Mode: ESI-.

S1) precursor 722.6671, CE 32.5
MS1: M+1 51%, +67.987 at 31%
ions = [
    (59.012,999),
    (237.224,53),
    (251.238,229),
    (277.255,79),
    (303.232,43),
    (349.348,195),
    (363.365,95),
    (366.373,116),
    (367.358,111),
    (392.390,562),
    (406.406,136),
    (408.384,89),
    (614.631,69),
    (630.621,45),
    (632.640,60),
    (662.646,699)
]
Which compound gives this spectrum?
Composition C45H88NO5-; not identified further. It comes off at 3.6 min.

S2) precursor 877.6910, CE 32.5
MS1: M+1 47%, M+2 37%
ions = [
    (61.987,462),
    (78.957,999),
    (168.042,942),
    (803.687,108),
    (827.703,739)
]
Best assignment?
Tentative composition C49H99ClN2O6P-. It comes off at 3.6 min.

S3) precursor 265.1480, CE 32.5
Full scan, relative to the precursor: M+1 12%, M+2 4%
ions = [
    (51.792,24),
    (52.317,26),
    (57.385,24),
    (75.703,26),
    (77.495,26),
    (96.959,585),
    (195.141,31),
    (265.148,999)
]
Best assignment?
Tentative composition C12H25O4S-. This scan alone may not settle the call. It comes off at 3.7 min.

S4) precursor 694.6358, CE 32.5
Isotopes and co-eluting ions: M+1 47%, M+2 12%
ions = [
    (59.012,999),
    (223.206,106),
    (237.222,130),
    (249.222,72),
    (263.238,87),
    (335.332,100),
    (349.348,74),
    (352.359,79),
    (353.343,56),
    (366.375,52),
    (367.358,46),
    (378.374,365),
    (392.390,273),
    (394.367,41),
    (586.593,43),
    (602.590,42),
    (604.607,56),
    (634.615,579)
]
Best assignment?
Composition C43H84NO5-; not identified further. (p = 1.00). It comes off at 3.6 min.
Peaks: 634.615 C41H80NO3-; 586.593 C40H76NO-; 378.374 C25H48NO-; 367.358 C24H47O2-; 352.359 C23H46NO-; 349.348 C24H45O-; 335.332 C23H43O-; 263.238 C18H31O-; 249.222 C17H29O-; 237.222 C16H29O-; 223.206 C15H27O-

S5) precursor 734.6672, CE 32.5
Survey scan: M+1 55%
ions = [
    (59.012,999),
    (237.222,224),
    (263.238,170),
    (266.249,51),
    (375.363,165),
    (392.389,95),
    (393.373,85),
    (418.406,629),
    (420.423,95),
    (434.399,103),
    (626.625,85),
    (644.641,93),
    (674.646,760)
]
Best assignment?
Composition C46H88NO5-; not identified further. (p = 0.99). It comes off at 3.6 min.
Peaks: 674.646 C44H84NO3-; 626.625 C43H80NO-; 434.399 C28H52NO2-; 418.406 C28H52NO-; 393.373 C26H49O2-; 392.389 C26H50NO-; 375.363 C26H47O-; 266.249 C17H32NO-; 263.238 C18H31O-; 237.222 C16H29O-

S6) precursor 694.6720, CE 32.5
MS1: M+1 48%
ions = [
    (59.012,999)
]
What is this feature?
Tentative composition C44H88NO4-. This ion alone may not settle the call. Much of the strong signal is not assigned to this ion. It comes off at 3.7 min.

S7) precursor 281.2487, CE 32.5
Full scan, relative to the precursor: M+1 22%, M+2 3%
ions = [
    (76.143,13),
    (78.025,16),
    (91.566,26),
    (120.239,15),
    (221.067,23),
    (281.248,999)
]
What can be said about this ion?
Tentative composition C18H33O2-. This scan alone may not settle the call. It comes off at 3.7 min.

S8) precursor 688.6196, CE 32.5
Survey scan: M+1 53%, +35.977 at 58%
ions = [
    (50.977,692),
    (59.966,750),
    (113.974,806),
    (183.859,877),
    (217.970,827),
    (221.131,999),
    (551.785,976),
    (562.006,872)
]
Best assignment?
Likely inorganic or metal-containing ion. (p = 0.65). It comes off at 3.7 min.

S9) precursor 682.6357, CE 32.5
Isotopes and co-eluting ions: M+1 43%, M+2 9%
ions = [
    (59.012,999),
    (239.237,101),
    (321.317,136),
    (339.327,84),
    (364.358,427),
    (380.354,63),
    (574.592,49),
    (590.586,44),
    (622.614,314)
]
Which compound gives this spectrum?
Composition C42H84NO5-; not identified further. Much of the strong signal is not assigned to this ion. It comes off at 3.6 min.

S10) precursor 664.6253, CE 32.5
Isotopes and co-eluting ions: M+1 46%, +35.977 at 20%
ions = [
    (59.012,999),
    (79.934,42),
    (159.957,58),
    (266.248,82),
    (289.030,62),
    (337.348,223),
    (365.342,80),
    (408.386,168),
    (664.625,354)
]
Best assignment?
Composition C42H82NO4-; not identified further. This scan alone may not settle the call. Much of the strong signal is not assigned to this ion. It comes off at 3.6 min.

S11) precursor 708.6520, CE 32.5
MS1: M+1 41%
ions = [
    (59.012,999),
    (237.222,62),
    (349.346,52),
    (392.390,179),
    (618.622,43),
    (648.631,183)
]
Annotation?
Tentative composition C44H86NO5-. This ion alone may not settle the call. Much of the strong signal is not assigned to this ion. It comes off at 3.7 min.

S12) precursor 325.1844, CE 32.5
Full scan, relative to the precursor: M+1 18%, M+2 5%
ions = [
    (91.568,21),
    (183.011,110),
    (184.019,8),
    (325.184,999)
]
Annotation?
Ion C18H29O3S-, likely [M-H]- of C18H30O3S; structure open. Class: Benzene and substituted derivatives. (p = 1.00). It comes off at 3.6 min.
Possible structures for C18H30O3S [M-H]- (probability): 4-dodecan-3-ylbenzenesulfonic acid, CCCCCCCCCC(CC)c1ccc(S(=O)(=O)O)cc1, p=0.15; 4-dodecan-6-ylbenzenesulfonic acid, CCCCCCC(CCCCC)c1ccc(S(=O)(=O)O)cc1, p=0.12; 4-dodecan-2-ylbenzenesulfonic acid, CCCCCCCCCCC(C)c1ccc(S(=O)(=O)O)cc1, p=0.06; Dodecylbenzenesulfonic acid, CCCCCCCCCCCCc1ccc(S(=O)(=O)O)cc1, p=0.05; something else, p=0.62
Peaks: 325.184 precursor; 183.011 C8H7O3S-

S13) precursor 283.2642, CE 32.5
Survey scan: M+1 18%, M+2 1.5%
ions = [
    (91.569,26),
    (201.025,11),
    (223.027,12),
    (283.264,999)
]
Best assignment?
Tentative composition C18H35O2-. This scan alone may not settle the call. It comes off at 3.6 min.

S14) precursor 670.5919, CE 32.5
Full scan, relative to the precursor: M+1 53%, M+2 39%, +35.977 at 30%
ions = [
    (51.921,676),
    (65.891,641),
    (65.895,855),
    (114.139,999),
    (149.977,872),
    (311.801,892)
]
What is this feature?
Likely inorganic or metal-containing ion. (p = 0.65). It comes off at 3.6 min.

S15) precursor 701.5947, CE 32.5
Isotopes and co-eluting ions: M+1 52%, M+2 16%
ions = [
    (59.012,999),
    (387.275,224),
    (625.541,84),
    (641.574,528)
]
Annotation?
Losses from the precursor: C2H4O2 to 641.574. Formula candidates: C42H77N4O4- (score 0.10, explains 83%). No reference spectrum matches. It comes off at 3.7 min.

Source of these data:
Species: Homo sapiens
Acquired on: Thermo Q Exactive Orbitrap
Preparation in this study: 10 uL whole blood extracted with 90 uL cold methanol, vortexed, centrifuged. Reversed-phase C18 (Kinetex), Q Exactive Orbitrap, positive and negative modes, full MS 125-1500 m/z, top 10 data-dependent MS2.
Method: reversed-phase C18, negative mode
Material: whole blood
Extract: methanol
Clinical group: healthy control
Sample metadata: sample source: Whole blood
Project: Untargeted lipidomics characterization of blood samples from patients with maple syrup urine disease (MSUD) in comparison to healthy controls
